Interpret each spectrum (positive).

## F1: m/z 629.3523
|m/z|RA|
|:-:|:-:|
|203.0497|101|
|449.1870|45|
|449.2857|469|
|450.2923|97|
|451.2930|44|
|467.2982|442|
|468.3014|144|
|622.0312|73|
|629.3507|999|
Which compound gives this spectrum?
C30H54NaO12+; most likely C30H54O12 as [M+Na]+. No structure assigned. Retention time: 444 s.

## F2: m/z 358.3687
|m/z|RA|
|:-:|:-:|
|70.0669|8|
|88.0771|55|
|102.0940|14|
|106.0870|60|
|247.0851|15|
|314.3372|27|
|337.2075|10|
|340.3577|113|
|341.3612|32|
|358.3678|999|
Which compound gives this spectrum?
Ion formula C22H48NO2+; adduct and structure open. This scan alone may not settle the call. Retention time: 465 s.
Ranked candidates: behenic-acid, CCCCCCCCCCCCCCCCCCCCCC(=O)O as [M+NH4]+: 29%; Stearyldiethanolamine, CCCCCCCCCCCCCCCCCCN(CCO)CCO as [M+H]+: 6%; not listed: 65%
Peaks: 106.0870 C4H12NO2+; 340.3577 C22H46NO+ (H2O lost); 358.3678 C22H48NO2+ precursor

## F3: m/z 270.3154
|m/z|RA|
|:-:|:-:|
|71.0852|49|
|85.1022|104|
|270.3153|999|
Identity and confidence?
Ion formula C18H40N+; adduct and structure open. Retention time: 470 s.
Peaks: 71.0852 C5H11+ (C13H29N lost); 85.1022 C6H13+ (C12H27N lost); 270.3153 C18H40N+ precursor

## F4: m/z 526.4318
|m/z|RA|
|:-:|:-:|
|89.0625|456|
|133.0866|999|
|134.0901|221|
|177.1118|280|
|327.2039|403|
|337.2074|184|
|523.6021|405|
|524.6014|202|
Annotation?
Best ion formula, uncertain: C27H60NO8+. This scan alone may not settle the call. Retention time: 490 s.

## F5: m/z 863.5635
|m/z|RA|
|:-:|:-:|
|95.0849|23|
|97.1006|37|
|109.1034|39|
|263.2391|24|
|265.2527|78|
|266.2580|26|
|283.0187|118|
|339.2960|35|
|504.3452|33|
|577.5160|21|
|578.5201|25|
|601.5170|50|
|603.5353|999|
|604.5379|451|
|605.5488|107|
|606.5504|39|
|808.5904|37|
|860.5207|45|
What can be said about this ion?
C45H84O13P+; most likely C45H83O13P as [M+H]+. No structure assigned. Retention time: 504 s.
Peaks: 265.2527 C18H33O+; 603.5353 C39H71O4+

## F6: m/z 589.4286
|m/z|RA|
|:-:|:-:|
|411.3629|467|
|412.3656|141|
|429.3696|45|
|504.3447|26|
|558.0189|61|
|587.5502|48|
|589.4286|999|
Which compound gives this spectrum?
Best ion formula, uncertain: C30H62NaO9+. This ion alone may not settle the call. Retention time: 511 s.

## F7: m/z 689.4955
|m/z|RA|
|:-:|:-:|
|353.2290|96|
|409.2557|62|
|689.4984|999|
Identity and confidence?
Best ion formula, uncertain: C41H69O8+. This scan alone may not settle the call. Retention time: 550 s.

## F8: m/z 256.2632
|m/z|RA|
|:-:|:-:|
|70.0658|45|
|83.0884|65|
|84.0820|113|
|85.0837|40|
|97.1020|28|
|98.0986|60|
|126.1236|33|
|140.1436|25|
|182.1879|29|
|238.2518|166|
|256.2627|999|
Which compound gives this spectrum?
Ion formula C16H34NO+; adduct and structure open. This scan alone may not settle the call. Retention time: 553 s.

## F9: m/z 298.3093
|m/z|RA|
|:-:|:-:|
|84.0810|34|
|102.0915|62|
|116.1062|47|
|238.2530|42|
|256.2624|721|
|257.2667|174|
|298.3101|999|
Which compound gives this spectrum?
Best ion formula, uncertain: C19H40NO+. This scan alone may not settle the call. Retention time: 556 s.

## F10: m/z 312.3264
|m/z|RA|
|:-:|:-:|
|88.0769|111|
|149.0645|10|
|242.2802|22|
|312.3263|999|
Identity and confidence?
Best ion formula, uncertain: C20H42NO+. Retention time: 566 s.

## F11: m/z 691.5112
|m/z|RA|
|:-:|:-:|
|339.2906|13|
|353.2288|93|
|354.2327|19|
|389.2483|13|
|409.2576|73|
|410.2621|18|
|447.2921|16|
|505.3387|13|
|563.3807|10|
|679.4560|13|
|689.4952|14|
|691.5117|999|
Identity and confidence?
Best ion formula, uncertain: C39H72NaO8+. Retention time: 572 s.

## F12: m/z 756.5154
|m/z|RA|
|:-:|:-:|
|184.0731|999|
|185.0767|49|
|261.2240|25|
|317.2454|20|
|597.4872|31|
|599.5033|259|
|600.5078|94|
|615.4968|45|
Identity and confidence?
Best ion formula, uncertain: C41H75NO9P+. This scan alone may not settle the call. Retention time: 575 s.
Peaks: 184.0731 C5H15NO4P+; 599.5033 C39H67O4+ (C2H8NO5P lost)

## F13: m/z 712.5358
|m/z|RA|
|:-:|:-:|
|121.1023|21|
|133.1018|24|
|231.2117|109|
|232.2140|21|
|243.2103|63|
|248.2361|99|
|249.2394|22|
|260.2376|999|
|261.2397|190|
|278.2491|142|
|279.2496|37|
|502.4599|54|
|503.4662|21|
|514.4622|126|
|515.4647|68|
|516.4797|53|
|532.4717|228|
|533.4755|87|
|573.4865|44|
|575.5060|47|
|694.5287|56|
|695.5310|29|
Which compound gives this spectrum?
Tentatively the lipid HexCer 34:3;O3 (C40H73NO9, [M+H]+). Retention time: 576 s.
Peaks: 231.2117 C17H27+; 260.2376 C18H30N+; 278.2491 C18H32NO+; 514.4622 C34H60NO2+ (C6H14O7 lost); 516.4797 C34H62NO2+ (C6H12O7 lost); 575.5060 C37H67O4+ (C3H7NO5 lost); 694.5287 C40H72NO8+ (H2O lost)

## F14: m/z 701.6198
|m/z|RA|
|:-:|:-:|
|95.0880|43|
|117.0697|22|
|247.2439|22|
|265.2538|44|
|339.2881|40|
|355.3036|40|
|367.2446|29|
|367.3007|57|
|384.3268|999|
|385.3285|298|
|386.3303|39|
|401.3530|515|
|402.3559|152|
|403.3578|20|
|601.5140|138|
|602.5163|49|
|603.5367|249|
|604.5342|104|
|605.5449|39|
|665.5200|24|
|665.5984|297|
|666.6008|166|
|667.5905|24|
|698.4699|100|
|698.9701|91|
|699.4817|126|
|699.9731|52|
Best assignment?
Best ion formula, uncertain: C44H81N2O4+. Retention time: 577 s.
Ranked candidates for C44H80N2O4 [M+H]+: CCCCCCC(O)CCCCCCCCCCC(=O)NCc1cccc(CNC(=O)CCCCCCCCCCC(O)CCCCCC)c1: 28%; CCCCCCC(O)CCCCCCCCCCC(=O)NCc1ccc(CNC(=O)CCCCCCCCCCC(O)CCCCCC)cc1: 17%; CCCCCCCC(O)CCCCCCCCCC(=O)NCc1cccc(CNC(=O)CCCCCCCCCC(O)CCCCCCC)c1: 3%; not listed: 52%
Peaks: 265.2538 C18H33O+; 367.3007 C26H39O+; 384.3268 C26H42NO+; 401.3530 C26H45N2O+; 603.5367 C39H71O4+ (C5H10N2 lost); 604.5342 C41H68N2O+•; 665.5984 C44H77N2O2+ (2 H2O lost)

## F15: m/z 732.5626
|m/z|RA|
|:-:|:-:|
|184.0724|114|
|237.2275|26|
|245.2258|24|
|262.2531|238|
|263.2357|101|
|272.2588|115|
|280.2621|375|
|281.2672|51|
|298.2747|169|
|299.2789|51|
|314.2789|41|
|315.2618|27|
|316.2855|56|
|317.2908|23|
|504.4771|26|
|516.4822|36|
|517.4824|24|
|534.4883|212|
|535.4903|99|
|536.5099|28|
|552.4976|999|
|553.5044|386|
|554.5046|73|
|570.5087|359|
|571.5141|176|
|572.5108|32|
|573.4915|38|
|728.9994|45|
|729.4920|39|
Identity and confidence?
Ion formula C40H78NO10+; adduct and structure open. Retention time: 579 s.

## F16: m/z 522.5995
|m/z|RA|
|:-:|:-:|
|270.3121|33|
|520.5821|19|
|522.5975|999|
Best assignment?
Best ion formula, uncertain: C36H76N+. This scan alone may not settle the call. Retention time: 582 s.

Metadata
Source given for the study: food metagenome
Acquired on: maXis
Study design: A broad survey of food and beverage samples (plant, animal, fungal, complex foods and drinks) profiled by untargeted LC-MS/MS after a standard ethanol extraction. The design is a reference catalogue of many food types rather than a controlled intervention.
Sample metadata: food category: food_source_plant; extract: ethanol-water (19:1); method: C18 reverse phase UHPLC, ESI positive, Bruker maXis impact HD; setting: solid material, frozen; material: Almonds_NFS
Project: GFOP - Food - Beverage - Data set 1
Tags: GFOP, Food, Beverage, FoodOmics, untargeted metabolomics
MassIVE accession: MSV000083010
